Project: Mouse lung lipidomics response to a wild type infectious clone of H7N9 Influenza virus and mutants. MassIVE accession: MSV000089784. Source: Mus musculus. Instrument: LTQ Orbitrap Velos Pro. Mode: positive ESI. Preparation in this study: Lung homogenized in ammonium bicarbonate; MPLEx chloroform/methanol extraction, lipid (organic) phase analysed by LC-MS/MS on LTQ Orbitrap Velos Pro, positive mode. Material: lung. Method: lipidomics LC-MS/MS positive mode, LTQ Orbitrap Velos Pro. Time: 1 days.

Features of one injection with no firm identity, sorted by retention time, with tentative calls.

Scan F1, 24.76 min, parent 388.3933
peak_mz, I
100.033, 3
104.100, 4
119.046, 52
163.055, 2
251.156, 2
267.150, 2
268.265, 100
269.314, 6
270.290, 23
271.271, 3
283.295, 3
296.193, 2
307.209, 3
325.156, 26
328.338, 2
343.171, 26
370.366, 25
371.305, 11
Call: The ion is C27H50N+. A better scan would help confirm this.

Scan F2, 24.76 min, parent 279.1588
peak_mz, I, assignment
95.086, 9, C7H11+
109.101, 19, C8H13+
121.102, 16, C9H13+
123.116, 8, C9H15+
137.133, 8, C10H17+
149.023, 100, C8H5O3+
149.133, 10, C11H17+
201.046, 8, 
243.212, 9, 
261.111, 7, 
261.178, 8, 
261.220, 19, 
Call: C16H23O4+; most likely C16H22O4 as [M+H]+. No structure assigned. Class: Benzene and substituted derivatives.
Structure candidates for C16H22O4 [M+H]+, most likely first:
Dibutyl phthalate, CCCCOC(=O)c1ccccc1C(=O)OCCCC 0.30
Diisobutyl phthalate, CC(C)COC(=O)c1ccccc1C(=O)OCC(C)C 0.07
MEHP, CCCCC(CC)COC(=O)c1ccccc1C(=O)O 0.05
none of these 0.58

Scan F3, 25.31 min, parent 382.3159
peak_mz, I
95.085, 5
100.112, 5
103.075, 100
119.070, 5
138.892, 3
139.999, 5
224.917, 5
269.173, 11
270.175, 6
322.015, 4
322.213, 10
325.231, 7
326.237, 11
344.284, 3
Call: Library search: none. Formula: undetermined. Fragments with one fitting formula: 119.070 C5H11O3+, 103.075 C5H11O2+, 100.112 C6H14N+.

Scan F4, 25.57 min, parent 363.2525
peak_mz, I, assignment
91.054, 12, C7H7+
92.058, 6, 
97.136, 4, 
102.051, 3, 
104.993, 5, 
106.896, 3, 
109.100, 4, 
119.086, 21, C9H11+
120.089, 19, 
149.023, 100, C8H5O3+
198.105, 4, 
251.046, 6, 
269.304, 12, 
270.306, 15, 
307.110, 6, 
Call: C22H35O4+; most likely C22H34O4 as [M+H]+. No structure assigned. Class: Benzene and substituted derivatives. A better scan would help confirm this.
Structure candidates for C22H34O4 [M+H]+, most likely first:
Diheptyl phthalate, CCCCCCCOC(=O)c1ccccc1C(=O)OCCCCCCC 0.07
2-tetradecoxycarbonylbenzoic acid, CCCCCCCCCCCCCCOC(=O)c1ccccc1C(=O)O 0.04
Diisoheptyl phthalate, CC(C)CCCCOC(=O)c1ccccc1C(=O)OCCCCC(C)C 0.04
none of these 0.85

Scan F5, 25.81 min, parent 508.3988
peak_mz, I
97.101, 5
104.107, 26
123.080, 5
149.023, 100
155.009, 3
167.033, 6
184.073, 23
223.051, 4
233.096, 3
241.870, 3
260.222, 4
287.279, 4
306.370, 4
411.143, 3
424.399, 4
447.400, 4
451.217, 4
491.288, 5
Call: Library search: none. Formula: undetermined. Fragments with one fitting formula: 123.080 C8H11O+, 104.107 C5H14NO+, 97.101 C7H13+.

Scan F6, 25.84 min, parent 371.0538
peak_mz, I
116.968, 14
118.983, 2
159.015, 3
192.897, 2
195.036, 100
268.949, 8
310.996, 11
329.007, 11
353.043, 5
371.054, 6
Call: Likely metal adduct ion.

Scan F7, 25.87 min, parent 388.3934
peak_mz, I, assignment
119.085, 82, C9H11+
268.300, 23, C18H38N+
270.315, 4, C18H40N+
388.394, 100, C27H50N+ precursor
Call: C27H50N+; most likely C27H50N as [M]+. No structure assigned. Class: Benzene and substituted derivatives.
Structure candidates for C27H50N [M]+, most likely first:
(4-ethylphenyl)methyl-hexadecyl-dimethylazanium, CCCCCCCCCCCCCCCC[N+](C)(C)Cc1ccc(CC)cc1 0.30
none of these 0.70

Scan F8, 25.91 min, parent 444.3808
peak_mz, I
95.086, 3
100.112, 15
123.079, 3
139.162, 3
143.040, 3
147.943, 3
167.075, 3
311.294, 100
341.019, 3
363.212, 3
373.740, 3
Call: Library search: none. Formula candidates: C29H50NO2+, score 0.45. Fragments with one fitting formula: 100.112 C6H14N+.

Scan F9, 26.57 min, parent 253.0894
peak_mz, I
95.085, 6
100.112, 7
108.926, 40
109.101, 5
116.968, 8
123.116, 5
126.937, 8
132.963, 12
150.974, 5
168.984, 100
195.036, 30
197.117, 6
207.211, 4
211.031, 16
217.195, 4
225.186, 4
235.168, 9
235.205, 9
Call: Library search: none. Formula: undetermined. Fragments with one fitting formula: 109.101 C8H13+, 95.085 C7H11+.

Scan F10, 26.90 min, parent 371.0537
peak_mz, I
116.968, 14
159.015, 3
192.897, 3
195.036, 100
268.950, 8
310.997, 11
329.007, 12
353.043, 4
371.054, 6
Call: Likely metal adduct ion.

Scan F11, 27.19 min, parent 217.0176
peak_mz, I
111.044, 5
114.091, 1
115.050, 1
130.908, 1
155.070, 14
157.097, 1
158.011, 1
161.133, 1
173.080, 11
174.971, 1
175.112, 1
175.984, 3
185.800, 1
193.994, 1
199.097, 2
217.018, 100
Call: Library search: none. Formula: undetermined. Fragments with one fitting formula: 111.044 C6H7O2+.

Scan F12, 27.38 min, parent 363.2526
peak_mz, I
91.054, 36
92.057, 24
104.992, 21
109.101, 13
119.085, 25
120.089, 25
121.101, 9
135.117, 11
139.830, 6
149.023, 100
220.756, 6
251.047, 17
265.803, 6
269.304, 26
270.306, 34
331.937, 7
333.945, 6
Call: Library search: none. Formula: undetermined. Fragments with one fitting formula: 135.117 C10H15+, 121.101 C9H13+, 119.085 C9H11+, 109.101 C8H13+, 91.054 C7H7+.

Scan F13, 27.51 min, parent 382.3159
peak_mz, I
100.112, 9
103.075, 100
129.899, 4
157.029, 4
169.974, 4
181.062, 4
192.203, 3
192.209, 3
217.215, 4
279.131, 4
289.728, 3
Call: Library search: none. Formula: undetermined. Fragments with one fitting formula: 103.075 C5H11O2+, 100.112 C6H14N+.

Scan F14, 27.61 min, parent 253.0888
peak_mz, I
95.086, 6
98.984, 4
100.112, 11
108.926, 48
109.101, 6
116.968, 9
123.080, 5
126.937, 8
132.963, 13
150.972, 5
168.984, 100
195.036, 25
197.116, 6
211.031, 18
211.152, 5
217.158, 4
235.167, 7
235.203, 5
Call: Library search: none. Formula: undetermined. Fragments with one fitting formula: 109.101 C8H13+, 95.086 C7H11+.

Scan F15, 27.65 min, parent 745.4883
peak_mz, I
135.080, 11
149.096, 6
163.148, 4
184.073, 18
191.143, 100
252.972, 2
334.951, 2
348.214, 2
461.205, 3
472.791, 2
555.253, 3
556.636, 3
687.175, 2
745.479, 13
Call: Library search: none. Formula candidates: C35H75N2O10P2+, score 0.09. Fragments with one fitting formula: 149.096 C10H13O+, 135.080 C9H11O+.
